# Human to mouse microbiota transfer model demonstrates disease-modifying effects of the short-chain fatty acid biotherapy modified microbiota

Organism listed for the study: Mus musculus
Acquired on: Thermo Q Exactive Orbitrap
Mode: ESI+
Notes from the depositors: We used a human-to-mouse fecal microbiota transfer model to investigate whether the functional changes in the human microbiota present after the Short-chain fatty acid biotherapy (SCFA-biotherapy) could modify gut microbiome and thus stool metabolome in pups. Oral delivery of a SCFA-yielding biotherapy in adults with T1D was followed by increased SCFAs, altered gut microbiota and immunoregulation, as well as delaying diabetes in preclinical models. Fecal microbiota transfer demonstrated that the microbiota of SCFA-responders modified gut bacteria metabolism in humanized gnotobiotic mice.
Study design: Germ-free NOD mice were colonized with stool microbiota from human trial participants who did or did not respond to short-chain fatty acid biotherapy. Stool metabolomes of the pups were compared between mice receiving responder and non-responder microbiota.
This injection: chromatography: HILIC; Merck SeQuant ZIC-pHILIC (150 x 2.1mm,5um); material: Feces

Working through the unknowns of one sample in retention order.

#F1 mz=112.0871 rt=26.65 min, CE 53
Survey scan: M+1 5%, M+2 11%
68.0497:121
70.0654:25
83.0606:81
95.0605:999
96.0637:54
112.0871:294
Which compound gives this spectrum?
Fragment formulas: 95.0605 C5H7N2+, 83.0606 C4H7N2+, 68.0497 C4H6N+. [M+H]+ of C5H9N3; best candidate, uncertain: Histamine, NCCc1c[nH]cn1. Likely class: Organonitrogen compounds. (p = 0.60).
Possible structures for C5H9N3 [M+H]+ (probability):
0.60 Histamine, NCCc1c[nH]cn1
0.40 something else

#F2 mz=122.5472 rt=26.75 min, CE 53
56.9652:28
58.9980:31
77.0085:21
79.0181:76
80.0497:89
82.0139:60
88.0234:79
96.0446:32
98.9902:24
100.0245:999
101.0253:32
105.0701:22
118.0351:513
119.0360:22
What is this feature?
Unknown. The spectrum may be mixed.

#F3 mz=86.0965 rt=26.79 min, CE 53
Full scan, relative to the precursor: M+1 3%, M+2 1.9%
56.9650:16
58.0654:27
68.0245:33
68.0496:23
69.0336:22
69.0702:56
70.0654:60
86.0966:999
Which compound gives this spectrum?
Assigned ions: 70.0654 C4H8N+, 69.0702 C5H9+, 58.0654 C3H8N+. [M+H]+ of C5H11N; best candidate, uncertain: Piperidine, C1CCNCC1. (p = 0.61).
Possible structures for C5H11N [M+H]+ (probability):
0.61 Piperidine, C1CCNCC1
0.10 Cyclopentylamine, NC1CCCC1
0.07 1-methylpyrrolidine, CN1CCCC1
0.22 something else

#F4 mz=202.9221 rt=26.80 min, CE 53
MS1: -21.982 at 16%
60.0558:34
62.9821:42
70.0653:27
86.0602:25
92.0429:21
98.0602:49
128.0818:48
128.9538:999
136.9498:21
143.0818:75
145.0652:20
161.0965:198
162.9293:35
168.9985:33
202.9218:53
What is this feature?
Likely inorganic or metal-containing ion. (p = 0.80)

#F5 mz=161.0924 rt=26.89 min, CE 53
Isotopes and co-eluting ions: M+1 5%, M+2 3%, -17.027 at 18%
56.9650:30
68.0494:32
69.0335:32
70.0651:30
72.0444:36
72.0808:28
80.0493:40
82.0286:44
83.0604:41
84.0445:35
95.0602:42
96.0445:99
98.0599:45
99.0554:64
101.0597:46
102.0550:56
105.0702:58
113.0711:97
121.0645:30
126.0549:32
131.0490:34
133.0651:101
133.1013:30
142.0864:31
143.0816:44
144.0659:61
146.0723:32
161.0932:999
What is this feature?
Fragment formulas: 144.0659 C6H10NO3+, 113.0711 C5H9N2O+, 102.0550 C4H8NO2+, 101.0597 C5H9O2+, 99.0554 C4H7N2O+, 96.0445 C5H6NO+. C6H13N2O3+; most likely C6H12N2O3 as [M+H]+. No structure assigned. (p = 0.84).
Possible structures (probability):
0.21 2,4-diamino-6,8-dioxabicyclo[3.2.1]octan-3-ol, NC1C2COC(O2)C(N)C1O as [M+H]+
0.06 2,4-diamino-6-(hydroxymethyl)oxane-3,5-diol, NC1OC(CO)C(O)C(N)C1O as [M+H-H2O]+
0.73 something else

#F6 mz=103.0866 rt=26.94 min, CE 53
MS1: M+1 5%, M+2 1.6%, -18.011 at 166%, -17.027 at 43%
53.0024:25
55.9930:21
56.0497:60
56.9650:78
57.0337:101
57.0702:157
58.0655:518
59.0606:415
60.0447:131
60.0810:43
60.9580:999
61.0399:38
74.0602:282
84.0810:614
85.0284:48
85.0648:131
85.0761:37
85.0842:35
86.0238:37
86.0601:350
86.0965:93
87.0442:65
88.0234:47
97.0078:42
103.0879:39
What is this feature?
Fragments: 86.0601 C4H8NO+, 74.0602 C3H8NO+, 59.0606 C2H7N2+, 58.0655 C3H8N+. Best ion formula, uncertain: C4H11N2O+.

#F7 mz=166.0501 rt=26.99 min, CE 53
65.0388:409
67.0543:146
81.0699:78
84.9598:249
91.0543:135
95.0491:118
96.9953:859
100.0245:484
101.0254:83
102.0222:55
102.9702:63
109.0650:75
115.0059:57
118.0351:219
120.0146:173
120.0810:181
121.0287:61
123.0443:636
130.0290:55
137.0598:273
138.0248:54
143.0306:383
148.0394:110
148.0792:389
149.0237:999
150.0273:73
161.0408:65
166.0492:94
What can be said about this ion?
C8H8NO3+; most likely C8H7NO3 as [M+H]+. No structure assigned. The spectrum may be mixed.

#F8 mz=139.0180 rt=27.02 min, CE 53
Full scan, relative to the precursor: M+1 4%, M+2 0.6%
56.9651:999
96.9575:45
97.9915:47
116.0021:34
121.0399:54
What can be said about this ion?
Reads as calcium adduct ion (CaC4H7N2O+). (p = 0.92)

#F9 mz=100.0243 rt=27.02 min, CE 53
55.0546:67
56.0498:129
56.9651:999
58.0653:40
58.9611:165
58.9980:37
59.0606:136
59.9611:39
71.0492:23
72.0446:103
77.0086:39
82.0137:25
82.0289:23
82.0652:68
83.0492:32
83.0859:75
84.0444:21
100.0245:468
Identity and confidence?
Not annotated. The spectrum may be mixed.

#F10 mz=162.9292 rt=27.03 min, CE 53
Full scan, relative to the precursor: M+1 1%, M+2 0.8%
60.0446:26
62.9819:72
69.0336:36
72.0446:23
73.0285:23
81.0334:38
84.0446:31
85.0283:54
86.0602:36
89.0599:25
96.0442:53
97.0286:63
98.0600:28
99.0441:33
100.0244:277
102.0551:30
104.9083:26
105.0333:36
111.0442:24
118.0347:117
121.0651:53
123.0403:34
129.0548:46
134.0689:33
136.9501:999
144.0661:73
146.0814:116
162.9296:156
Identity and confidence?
Unassigned.

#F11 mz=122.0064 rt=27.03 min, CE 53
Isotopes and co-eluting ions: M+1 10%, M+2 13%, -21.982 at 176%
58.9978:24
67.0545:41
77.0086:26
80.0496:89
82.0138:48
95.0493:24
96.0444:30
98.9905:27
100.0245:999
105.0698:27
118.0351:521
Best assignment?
Reads as magnesium adduct ion (MgC2H5NO2Na+). (p = 0.84)

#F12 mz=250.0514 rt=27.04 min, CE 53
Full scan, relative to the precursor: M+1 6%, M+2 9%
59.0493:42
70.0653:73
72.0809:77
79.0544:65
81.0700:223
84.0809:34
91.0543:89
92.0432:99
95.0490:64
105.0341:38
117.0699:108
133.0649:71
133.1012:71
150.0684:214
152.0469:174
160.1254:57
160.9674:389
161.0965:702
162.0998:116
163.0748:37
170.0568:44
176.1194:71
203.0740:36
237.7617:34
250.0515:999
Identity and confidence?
Small ions: 117.0699 C9H9+, 95.0490 C6H7O+, 91.0543 C7H7+, 81.0700 C6H9+, 72.0809 C4H10N+, 59.0493 C3H7O+.

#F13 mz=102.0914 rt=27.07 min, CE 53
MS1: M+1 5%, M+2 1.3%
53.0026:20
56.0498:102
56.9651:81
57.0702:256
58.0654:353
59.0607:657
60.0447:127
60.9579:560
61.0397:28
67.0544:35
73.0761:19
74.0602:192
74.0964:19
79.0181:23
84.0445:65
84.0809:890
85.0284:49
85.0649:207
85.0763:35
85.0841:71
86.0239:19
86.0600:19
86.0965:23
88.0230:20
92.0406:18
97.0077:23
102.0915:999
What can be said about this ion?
Best ion formula, uncertain: C5H12NO+. This spectrum alone may not be enough to confirm it. (p = 0.84)

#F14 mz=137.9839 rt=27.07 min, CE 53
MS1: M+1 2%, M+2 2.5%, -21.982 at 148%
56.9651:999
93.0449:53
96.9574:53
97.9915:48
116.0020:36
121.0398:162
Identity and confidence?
Likely inorganic or metal-containing ion. (p = 0.80)

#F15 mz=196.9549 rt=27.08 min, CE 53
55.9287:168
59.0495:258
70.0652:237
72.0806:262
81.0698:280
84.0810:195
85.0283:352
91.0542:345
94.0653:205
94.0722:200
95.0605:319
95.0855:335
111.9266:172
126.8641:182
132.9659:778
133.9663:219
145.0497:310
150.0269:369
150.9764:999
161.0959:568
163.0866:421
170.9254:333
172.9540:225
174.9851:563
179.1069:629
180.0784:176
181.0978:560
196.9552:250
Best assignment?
No annotation.
